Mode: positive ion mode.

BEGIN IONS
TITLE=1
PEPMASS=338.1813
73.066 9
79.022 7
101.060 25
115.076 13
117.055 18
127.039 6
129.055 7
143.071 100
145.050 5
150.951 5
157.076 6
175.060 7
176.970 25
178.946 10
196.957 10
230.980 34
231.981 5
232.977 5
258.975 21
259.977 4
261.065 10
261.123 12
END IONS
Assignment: Fragments with one fitting formula: 157.076 C10H9N2+, 143.071 C7H11O3+, 129.055 C6H9O3+, 127.039 C6H7O3+, 117.055 C5H9O3+, 115.076 C6H11O2+, 101.060 C5H9O2+. tR 2.3 min.

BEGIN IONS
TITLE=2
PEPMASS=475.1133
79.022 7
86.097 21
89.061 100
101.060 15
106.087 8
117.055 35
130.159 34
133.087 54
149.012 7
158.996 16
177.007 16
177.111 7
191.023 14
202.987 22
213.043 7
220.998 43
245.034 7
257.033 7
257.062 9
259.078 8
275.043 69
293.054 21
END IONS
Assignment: Fragments with one fitting formula: 133.087 C6H13O3+, 130.159 C8H20N+, 117.055 C5H9O3+, 106.087 C4H12NO2+, 101.060 C5H9O2+, 89.061 C4H9O2+, 86.097 C5H12N+. Ranked ion formulas (unconfirmed): C17H23N4O10S+, score 0.13. tR 2.4 min.

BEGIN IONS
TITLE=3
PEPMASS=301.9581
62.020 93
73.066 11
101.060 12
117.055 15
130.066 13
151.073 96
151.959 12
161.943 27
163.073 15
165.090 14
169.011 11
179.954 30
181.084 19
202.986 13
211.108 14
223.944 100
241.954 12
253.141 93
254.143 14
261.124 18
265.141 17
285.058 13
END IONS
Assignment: Fragments with one fitting formula: 101.060 C5H9O2+. tR 2.4 min.

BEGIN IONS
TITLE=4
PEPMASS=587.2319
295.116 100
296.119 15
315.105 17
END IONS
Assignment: Ranked ion formulas (unconfirmed): C25H40NaO14+, score 0.26. tR 2.4 min.

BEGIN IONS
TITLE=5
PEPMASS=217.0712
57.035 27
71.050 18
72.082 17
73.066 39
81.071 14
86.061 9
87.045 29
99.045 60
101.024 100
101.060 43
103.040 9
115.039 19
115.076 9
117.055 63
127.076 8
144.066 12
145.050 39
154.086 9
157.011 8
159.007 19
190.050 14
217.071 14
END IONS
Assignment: C9H13O6+; most likely C9H12O6 as [M+H]+. No structure assigned. tR 2.4 min.
Peak assignments: 217.071 precursor | 145.050 C6H9O4+ (C3H4O2 lost) | 127.076 C7H11O2+ (C2H2O4 lost) | 117.055 C5H9O3+ | 115.076 C6H11O2+ | 115.039 C5H7O3+ | 103.040 C4H7O3+ | 101.060 C5H9O2+ | 101.024 C4H5O3+ | 99.045 C5H7O2+ | 87.045 C4H7O2+ | 81.071 C6H9+ | 73.066 C4H9O+ | 71.050 C4H7O+ | 57.035 C3H5O+

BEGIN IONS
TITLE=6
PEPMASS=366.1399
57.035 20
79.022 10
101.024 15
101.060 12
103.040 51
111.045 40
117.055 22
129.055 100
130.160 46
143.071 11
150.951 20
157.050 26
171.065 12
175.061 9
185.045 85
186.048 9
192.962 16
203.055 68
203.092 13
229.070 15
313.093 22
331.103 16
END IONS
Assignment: Fragments with one fitting formula: 143.071 C7H11O3+, 130.160 C8H20N+, 129.055 C6H9O3+, 117.055 C5H9O3+, 111.045 C6H7O2+, 103.040 C4H7O3+, 101.060 C5H9O2+, 101.024 C4H5O3+. tR 2.4 min.

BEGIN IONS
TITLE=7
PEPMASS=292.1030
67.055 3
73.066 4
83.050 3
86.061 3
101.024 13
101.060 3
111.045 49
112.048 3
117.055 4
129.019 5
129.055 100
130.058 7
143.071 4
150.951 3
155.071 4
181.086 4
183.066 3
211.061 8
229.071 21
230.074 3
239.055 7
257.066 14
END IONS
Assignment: Ranked ion formulas (unconfirmed): C11H18NO8+, score 0.83. Assuming C11H18NO8+: peaks explained: 257.066 C11H13O7+, 239.055 C11H11O6+, 229.071 C10H13O6+, 211.061 C10H11O5+, 155.071 C8H11O3+, 129.055 C6H9O3+, 129.019 C5H5O4+, 111.045 C6H7O2+, 101.024 C4H5O3+, 73.066 C4H9O+. tR 2.4 min.

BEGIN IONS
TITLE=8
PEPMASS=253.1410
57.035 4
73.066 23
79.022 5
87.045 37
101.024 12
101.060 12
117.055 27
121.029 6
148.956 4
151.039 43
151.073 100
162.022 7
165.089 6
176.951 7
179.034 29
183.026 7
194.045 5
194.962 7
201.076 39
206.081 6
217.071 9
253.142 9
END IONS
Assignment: Fragments with one fitting formula: 117.055 C5H9O3+, 101.060 C5H9O2+, 101.024 C4H5O3+, 87.045 C4H7O2+. tR 2.4 min.

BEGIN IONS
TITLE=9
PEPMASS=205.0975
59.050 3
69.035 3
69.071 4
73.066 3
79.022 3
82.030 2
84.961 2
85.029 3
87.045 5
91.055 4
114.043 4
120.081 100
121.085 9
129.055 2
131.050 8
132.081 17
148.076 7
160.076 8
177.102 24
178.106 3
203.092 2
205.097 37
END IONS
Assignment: [M+H]+ of C11H12N2O2; a weak lead is O=C1CNC(=O)C(Cc2ccccc2)N1 or something close to it. Likely class: Carboxylic acids and derivatives. tR 2.4 min.
Peak assignments: 177.102 C10H13N2O+ (CO lost) | 160.076 C10H10NO+ (CH3NO lost) | 148.076 C9H10NO+ (C2H3NO lost) | 132.081 C9H10N+ (C2H3NO2 lost) | 131.050 C9H7O+ (C2H6N2O lost) | 120.081 C8H10N+ (C3H3NO2 lost) | 87.045 C4H7O2+ | 69.071 C5H9+
Structure candidates for C11H12N2O2 [M+H]+, most likely first: O=C1CNC(=O)C(Cc2ccccc2)N1 55% | other 45%

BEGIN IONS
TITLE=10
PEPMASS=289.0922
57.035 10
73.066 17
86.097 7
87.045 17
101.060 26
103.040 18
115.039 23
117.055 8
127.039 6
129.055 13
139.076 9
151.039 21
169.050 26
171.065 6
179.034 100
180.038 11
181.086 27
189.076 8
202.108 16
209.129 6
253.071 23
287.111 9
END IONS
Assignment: Ranked ion formulas (unconfirmed): C12H17O8+, score 0.84; C13H13N4O4+, score 0.10. The first would be C12H16O8 as [M+H]+. Assuming C12H17O8+: main product ions: 253.071 C12H13O6+, 189.076 C8H13O5+, 181.086 C10H13O3+, 179.034 C9H7O4+, 171.065 C8H11O4+, 169.050 C8H9O4+, 151.039 C8H7O3+, 139.076 C8H11O2+, 129.055 C6H9O3+, 127.039 C6H7O3+, 117.055 C5H9O3+, 115.039 C5H7O3+, 103.040 C4H7O3+, 101.060 C5H9O2+, 87.045 C4H7O2+, 73.066 C4H9O+, 57.035 C3H5O+. tR 2.4 min.

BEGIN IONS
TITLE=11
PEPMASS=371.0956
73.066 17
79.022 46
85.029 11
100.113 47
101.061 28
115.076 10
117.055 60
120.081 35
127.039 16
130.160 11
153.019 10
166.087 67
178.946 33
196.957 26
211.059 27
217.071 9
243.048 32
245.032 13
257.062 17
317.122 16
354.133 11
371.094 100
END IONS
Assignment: Fragments with one fitting formula: 130.160 C8H20N+, 127.039 C6H7O3+, 120.081 C8H10N+, 117.055 C5H9O3+, 115.076 C6H11O2+, 101.061 C5H9O2+, 100.113 C6H14N+, 85.029 C4H5O2+. tR 2.4 min.

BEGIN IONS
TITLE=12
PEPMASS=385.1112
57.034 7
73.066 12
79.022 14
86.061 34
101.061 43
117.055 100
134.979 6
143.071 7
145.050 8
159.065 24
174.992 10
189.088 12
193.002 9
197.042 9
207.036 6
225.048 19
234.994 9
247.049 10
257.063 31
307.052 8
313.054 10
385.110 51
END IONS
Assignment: Fragments with one fitting formula: 143.071 C7H11O3+, 117.055 C5H9O3+, 101.061 C5H9O2+, 86.061 C4H8NO+. tR 2.4 min.

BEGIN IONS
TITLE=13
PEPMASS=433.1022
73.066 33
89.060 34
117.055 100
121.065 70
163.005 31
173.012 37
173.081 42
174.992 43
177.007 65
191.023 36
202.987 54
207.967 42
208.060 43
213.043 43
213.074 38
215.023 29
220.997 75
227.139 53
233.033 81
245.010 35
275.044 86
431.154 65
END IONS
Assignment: Fragments with one fitting formula: 121.065 C8H9O+, 117.055 C5H9O3+, 89.060 C4H9O2+. tR 2.4 min.

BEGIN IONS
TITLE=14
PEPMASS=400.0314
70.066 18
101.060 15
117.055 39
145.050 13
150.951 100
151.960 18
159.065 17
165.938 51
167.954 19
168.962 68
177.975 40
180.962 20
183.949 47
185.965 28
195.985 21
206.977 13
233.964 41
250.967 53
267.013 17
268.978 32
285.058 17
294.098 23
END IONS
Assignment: Likely inorganic or metal-containing ion. tR 2.4 min.

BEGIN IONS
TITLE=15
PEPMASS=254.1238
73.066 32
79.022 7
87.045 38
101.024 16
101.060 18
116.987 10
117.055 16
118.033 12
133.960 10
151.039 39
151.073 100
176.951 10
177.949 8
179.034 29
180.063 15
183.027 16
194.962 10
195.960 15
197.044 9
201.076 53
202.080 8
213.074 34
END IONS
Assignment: Ion formula probably C9H20NO7+. This ion alone may not settle the call. tR 2.4 min.

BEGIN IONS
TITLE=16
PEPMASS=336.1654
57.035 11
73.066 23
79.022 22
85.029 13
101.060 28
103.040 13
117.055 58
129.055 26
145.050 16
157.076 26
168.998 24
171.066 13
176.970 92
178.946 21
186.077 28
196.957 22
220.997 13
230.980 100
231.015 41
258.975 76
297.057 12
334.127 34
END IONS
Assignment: Ion formula probably C14H26NO8+. This scan alone may not settle the call. Much of the strong signal is not assigned to this ion. tR 2.4 min.

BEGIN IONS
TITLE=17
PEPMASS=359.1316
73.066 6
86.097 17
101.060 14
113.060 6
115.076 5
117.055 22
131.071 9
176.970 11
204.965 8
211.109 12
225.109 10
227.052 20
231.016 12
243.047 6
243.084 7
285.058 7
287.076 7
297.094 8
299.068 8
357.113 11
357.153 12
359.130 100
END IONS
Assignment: Fragments with one fitting formula: 131.071 C6H11O3+, 117.055 C5H9O3+, 115.076 C6H11O2+, 101.060 C5H9O2+, 86.097 C5H12N+, 73.066 C4H9O+. tR 2.4 min.

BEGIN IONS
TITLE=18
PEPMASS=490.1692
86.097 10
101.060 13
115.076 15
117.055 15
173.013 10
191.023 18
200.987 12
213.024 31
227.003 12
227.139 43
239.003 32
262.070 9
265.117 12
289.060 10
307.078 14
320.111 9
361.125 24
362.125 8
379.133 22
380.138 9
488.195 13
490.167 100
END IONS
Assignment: Fragments with one fitting formula: 117.055 C5H9O3+, 115.076 C6H11O2+, 101.060 C5H9O2+, 86.097 C5H12N+. Ranked ion formulas (unconfirmed): C16H34N3O10P2+, score 0.29. tR 2.4 min.

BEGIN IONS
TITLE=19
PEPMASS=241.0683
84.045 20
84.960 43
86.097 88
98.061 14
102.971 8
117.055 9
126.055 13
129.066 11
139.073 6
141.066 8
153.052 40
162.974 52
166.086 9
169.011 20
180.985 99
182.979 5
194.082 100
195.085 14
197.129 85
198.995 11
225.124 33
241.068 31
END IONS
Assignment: Fragments with one fitting formula: 129.066 C5H9N2O2+, 117.055 C5H9O3+. tR 2.4 min.

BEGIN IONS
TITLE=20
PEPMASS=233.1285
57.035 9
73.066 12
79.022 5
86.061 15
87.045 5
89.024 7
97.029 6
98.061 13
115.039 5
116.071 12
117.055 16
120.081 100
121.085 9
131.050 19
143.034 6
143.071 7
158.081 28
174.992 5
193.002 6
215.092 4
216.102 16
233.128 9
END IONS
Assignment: C13H17N2O2+; most likely C13H16N2O2 as [M+H]+. No structure assigned. tR 2.5 min.
Peak assignments: 233.128 precursor | 216.102 C13H14NO2+ (NH3 lost) | 131.050 C9H7O+ | 120.081 C8H10N+ | 116.071 C5H10NO2+ | 98.061 C5H8NO+ | 97.029 C5H5O2+ | 87.045 C4H7O2+ | 86.061 C4H8NO+ | 73.066 C4H9O+ | 57.035 C3H5O+
Structure candidates for C13H16N2O2 [M+H]+, most likely first: NC(Cc1ccccc1)C(=O)N1CCCC1=O (in silico) 8% | 3-benzyl-1,6-dimethylpiperazine-2,5-dione, CC1C(=O)NC(Cc2ccccc2)C(=O)N1C 3% | other 89%

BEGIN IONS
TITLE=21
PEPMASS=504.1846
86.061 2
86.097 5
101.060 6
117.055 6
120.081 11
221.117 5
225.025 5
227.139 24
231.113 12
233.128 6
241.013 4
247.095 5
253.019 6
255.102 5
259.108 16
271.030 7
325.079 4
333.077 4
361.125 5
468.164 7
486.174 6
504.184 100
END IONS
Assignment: Fragments with one fitting formula: 120.081 C8H10N+, 117.055 C5H9O3+, 101.060 C5H9O2+, 86.097 C5H12N+, 86.061 C4H8NO+. tR 2.5 min.

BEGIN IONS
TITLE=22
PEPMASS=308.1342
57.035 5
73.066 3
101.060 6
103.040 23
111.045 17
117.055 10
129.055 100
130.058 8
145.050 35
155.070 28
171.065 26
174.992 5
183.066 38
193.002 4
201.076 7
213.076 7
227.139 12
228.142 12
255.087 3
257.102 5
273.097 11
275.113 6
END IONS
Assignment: C12H22NO8+; most likely C12H18O8 as [M+NH4]+. No structure assigned. tR 2.5 min.
Peak assignments: 273.097 C12H17O7+ (H2O + NH3 lost) | 213.076 C10H13O5+ (C2H9NO3 lost) | 201.076 C9H13O5+ | 183.066 C9H11O4+ | 171.065 C8H11O4+ | 155.070 C8H11O3+ | 145.050 C6H9O4+ | 129.055 C6H9O3+ | 117.055 C5H9O3+ | 111.045 C6H7O2+ | 103.040 C4H7O3+ | 101.060 C5H9O2+ | 57.035 C3H5O+

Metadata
Organism or sample type: Fusarium fujikuroi
Instrument: Q Exactive
Study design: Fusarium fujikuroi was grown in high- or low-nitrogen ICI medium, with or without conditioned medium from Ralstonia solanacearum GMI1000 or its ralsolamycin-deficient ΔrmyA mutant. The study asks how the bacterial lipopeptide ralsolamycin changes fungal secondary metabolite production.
Sample: medium: low-nitrogen ICI medium (6 mM NH4NO3); material: culture extract; treatment: conditioned medium of R. solanacearum ΔrmyA mutant (no ralsolamycin)
Data set: Fusarium
Keywords: Co-Culture 10% ICI 100% ICI
